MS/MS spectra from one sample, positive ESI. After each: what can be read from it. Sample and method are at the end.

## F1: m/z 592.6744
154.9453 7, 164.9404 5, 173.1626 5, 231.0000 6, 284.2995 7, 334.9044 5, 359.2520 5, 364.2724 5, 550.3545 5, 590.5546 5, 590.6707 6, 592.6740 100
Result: Best ion formula, uncertain: C41H86N+. A better scan would help confirm this. Eluted at 7.3 min.

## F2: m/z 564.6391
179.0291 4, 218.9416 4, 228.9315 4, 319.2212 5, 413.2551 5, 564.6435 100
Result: Best ion formula, uncertain: C39H82N+. A better scan would help confirm this. Eluted at 7.3 min.

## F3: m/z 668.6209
97.0677 9, 137.0980 6, 177.1143 7, 198.9780 6, 219.0618 6, 224.1240 6, 283.1264 7, 283.2650 50 [C18H35O2+], 284.2657 18, 311.2940 53 [C20H39O2+], 312.2916 16 [C19H38NO2+], 319.0056 6, 422.7340 8, 497.3374 6, 540.0021 6, 622.0310 100, 623.0503 10, 668.6110 10
Result: Best ion formula, uncertain: C41H82NO5+. A better scan would help confirm this. (p = 0.77). Eluted at 7.5 min.

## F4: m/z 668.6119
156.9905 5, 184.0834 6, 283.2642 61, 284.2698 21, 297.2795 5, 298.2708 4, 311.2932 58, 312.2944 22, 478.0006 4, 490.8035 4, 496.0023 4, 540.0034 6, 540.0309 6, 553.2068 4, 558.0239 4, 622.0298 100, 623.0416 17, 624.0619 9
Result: Best ion formula, uncertain: C41H82NO5+. A better scan would help confirm this. Much of the strong signal is not assigned to this ion. Eluted at 7.5 min.

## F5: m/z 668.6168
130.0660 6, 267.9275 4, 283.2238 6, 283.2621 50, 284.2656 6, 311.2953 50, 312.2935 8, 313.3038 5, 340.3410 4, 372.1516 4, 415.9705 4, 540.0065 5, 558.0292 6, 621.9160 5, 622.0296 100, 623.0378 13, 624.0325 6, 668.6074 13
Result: Best ion formula, uncertain: C41H82NO5+. A better scan would help confirm this. Much of the strong signal is not assigned to this ion. Eluted at 7.5 min.

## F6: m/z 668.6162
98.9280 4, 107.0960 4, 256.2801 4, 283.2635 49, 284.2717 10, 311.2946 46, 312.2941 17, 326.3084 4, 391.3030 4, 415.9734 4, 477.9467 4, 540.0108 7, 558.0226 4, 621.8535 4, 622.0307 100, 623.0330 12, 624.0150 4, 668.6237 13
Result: Best ion formula, uncertain: C41H82NO5+. A better scan would help confirm this. Much of the strong signal is not assigned to this ion. Eluted at 7.6 min.

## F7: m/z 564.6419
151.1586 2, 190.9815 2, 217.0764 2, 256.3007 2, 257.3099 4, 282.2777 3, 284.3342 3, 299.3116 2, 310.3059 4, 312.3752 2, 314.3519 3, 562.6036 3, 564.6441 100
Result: Best ion formula, uncertain: C39H82N+. Eluted at 7.7 min.

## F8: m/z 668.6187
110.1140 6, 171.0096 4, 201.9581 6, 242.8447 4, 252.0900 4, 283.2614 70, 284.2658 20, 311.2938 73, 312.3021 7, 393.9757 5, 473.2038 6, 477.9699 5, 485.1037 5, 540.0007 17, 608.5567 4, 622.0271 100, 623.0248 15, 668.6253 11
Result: Best ion formula, uncertain: C41H82NO5+. A better scan would help confirm this. Eluted at 7.7 min.

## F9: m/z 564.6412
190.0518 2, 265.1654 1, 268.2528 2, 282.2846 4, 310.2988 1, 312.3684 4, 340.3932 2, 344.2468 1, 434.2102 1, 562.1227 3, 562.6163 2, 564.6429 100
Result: Composition C39H82N+; not identified further. A better scan would help confirm this. Eluted at 7.8 min.

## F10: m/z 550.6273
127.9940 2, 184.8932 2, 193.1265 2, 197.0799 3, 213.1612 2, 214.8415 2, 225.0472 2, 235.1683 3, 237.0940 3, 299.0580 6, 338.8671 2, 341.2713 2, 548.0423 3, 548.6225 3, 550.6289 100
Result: Best ion formula, uncertain: C38H80N+. Eluted at 7.8 min.

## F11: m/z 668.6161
125.1349 4, 177.1107 5, 251.1287 5, 253.1503 5, 283.2634 86 [C18H35O2+], 284.2634 17, 285.2557 5, 287.9571 4, 310.1685 4, 311.2940 100 [C20H39O2+], 312.3035 21, 328.9734 4, 416.9660 4, 540.0022 5, 622.0270 90, 623.0364 19, 624.0334 8, 666.5735 4
Result: Best ion formula, uncertain: C41H82NO5+. This spectrum alone may not be enough to confirm it. (p = 0.50). Eluted at 7.9 min.

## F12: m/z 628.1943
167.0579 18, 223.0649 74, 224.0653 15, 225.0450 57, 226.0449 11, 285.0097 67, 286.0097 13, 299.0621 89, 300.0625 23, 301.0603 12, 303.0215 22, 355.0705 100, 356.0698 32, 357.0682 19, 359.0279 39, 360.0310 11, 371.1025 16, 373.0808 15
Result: Reads as siloxane background ion. (p = 0.95). Eluted at 8.2 min.

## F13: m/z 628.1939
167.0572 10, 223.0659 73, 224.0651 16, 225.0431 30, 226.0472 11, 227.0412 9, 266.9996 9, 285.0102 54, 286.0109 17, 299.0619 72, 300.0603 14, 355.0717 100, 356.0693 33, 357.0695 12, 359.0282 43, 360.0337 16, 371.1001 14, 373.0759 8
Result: Reads as siloxane background ion. (p = 0.95). Eluted at 8.2 min.

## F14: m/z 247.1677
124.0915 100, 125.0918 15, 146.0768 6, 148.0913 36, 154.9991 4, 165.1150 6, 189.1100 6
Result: Best ion formula, uncertain: C12H19N6+. This spectrum alone may not be enough to confirm it. Much of the strong signal is not assigned to this ion. Eluted at 8.3 min.

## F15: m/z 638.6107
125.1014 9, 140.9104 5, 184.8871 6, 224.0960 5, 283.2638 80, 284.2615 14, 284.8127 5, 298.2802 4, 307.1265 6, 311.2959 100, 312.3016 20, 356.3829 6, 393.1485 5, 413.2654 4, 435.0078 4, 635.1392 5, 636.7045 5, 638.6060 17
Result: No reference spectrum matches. Tentative formulas, best first: C40H80NO4+, score 0.21. Eluted at 8.5 min.

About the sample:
Instrument: maXis
Run type: blank
Data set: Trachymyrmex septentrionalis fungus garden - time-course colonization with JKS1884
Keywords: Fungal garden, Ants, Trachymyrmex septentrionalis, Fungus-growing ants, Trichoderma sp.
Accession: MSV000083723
